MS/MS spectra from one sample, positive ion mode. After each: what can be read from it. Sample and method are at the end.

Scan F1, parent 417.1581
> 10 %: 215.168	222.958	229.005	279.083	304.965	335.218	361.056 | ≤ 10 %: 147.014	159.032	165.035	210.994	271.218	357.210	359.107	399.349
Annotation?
Tentative composition C19H31O6P2+. A better scan would help confirm this. Some main peaks are unassigned, so the spectrum may be mixed. Observed at 754 s.

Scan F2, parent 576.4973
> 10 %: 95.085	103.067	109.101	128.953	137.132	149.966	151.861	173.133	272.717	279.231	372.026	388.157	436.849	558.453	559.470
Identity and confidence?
Tentative composition C36H66NO4+. Estimated probability 0.85. Observed at 755 s.
Assigned peaks: 559.470 C36H63O4+ loss of NH3; 279.231 C18H31O2+; 173.133 C13H17+; 137.132 C10H17+; 109.101 C8H13+; 95.085 C7H11+

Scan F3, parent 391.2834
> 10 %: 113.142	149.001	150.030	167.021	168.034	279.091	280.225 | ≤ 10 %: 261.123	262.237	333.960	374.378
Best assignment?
Tentative composition C24H39O4+. A better scan would help confirm this. Some main peaks are unassigned, so the spectrum may be mixed. Observed at 758 s.

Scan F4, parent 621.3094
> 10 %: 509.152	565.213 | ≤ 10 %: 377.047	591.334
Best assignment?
Tentative composition C33H51O7P2+. A better scan would help confirm this. Some main peaks are unassigned, so the spectrum may be mixed. Observed at 768 s.

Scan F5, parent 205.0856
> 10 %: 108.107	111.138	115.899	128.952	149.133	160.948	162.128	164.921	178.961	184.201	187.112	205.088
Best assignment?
Likely inorganic or metal-containing ion. A better scan would help confirm this. Estimated probability 0.78. Observed at 775 s.

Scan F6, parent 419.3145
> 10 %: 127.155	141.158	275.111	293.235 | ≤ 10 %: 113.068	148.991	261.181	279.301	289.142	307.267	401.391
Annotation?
Composition C26H43O4+; not identified further. A better scan would help confirm this. Some main peaks are unassigned, so the spectrum may be mixed. Observed at 787 s.

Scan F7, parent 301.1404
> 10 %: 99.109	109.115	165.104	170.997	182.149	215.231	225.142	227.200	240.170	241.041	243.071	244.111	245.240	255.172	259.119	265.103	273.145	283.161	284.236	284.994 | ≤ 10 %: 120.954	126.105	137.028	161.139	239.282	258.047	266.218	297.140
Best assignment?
Composition C16H22NaO4+; not identified further. This ion alone may not settle the call. Some main peaks are unassigned, so the spectrum may be mixed. Observed at 795 s.

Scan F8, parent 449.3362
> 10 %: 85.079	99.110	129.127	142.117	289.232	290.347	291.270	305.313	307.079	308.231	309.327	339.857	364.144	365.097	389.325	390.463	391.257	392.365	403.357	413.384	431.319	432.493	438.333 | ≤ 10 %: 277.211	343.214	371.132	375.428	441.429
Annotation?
Tentative composition C26H45N2O4+. Some main peaks are unassigned, so the spectrum may be mixed. Observed at 817 s.

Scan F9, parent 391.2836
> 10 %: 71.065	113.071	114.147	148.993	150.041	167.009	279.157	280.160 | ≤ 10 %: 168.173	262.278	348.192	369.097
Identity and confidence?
Tentative composition C24H39O4+. A better scan would help confirm this. Some main peaks are unassigned, so the spectrum may be mixed. Observed at 821 s.

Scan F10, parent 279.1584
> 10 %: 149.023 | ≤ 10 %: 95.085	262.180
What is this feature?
C16H23O4+; most likely C16H22O4 as [M+H]+. No structure assigned. Class: Benzene and substituted derivatives. Estimated probability 0.97. Observed at 823 s.
Candidates for C16H22O4 [M+H]+, with the chance of each: Dibutyl phthalate, CCCCOC(=O)c1ccccc1C(=O)OCCCC 0.30; Diisobutyl phthalate, CC(C)COC(=O)c1ccccc1C(=O)OCC(C)C 0.11; MEHP, CCCCC(CC)COC(=O)c1ccccc1C(=O)O 0.07; Octyl hydrogen phthalate, CCCCCCCCOC(=O)c1ccccc1C(=O)O 0.05; other 0.47
Assigned peaks: 149.023 C8H5O3+

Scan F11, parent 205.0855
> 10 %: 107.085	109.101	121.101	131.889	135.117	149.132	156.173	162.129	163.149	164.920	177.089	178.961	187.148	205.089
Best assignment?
Composition C12H13O3+; not identified further. A better scan would help confirm this. Observed at 825 s.

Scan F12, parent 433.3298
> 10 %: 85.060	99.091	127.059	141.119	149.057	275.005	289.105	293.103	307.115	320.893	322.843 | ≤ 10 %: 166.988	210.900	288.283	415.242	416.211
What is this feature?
Tentative composition C27H45O4+. A better scan would help confirm this. Some main peaks are unassigned, so the spectrum may be mixed. Observed at 831 s.

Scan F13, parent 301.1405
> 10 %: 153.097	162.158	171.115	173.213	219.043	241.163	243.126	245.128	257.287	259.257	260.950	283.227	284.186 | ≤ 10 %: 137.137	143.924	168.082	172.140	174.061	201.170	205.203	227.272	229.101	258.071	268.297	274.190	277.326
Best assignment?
Composition C16H22NaO4+; not identified further. This ion alone may not settle the call. Some main peaks are unassigned, so the spectrum may be mixed. Observed at 844 s.

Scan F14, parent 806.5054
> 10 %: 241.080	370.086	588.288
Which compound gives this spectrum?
Tentative composition C48H69N3NaO6+. A better scan would help confirm this. Observed at 851 s.

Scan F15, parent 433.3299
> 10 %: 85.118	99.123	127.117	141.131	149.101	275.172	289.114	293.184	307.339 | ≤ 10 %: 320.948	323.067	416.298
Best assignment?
Tentative composition C27H45O4+. A better scan would help confirm this. Some main peaks are unassigned, so the spectrum may be mixed. Observed at 853 s.

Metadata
Sample origin: Homo sapiens
Mass spectrometer: LTQ Velos ETD
Run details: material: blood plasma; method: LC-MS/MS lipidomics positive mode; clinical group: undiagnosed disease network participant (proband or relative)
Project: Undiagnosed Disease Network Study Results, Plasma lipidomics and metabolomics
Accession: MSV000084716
